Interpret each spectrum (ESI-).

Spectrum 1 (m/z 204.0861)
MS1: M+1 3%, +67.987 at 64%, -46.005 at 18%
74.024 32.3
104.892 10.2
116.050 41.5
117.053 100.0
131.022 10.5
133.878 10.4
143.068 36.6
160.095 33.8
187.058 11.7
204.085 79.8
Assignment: Composition C11H11N2O2-; not identified further. What was isolated is the M+1 isotope of that ion. Eluted at 5.5 min. CE 35.

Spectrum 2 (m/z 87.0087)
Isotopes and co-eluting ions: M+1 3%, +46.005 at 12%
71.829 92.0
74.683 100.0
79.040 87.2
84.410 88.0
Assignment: Composition C3H3O3-; not identified further. May be an in-source fragment. Some main peaks are unassigned, so the spectrum may be mixed. Eluted at 5.5 min. CE 35.

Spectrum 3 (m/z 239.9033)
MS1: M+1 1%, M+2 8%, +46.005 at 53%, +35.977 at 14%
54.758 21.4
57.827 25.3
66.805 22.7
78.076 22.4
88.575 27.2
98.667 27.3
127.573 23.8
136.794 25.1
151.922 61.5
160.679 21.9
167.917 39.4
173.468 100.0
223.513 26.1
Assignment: Reads as inorganic or metal-containing ion. This scan alone may not settle the call. Eluted at 5.4 min. CE 35.

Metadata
Sample origin: Homo sapiens
Acquired on: Thermo Fusion Tribrid Orbitrap
Clinical group: ulcerative colitis
Material: colon biopsy
Treatment: before FMT-AID
Sample: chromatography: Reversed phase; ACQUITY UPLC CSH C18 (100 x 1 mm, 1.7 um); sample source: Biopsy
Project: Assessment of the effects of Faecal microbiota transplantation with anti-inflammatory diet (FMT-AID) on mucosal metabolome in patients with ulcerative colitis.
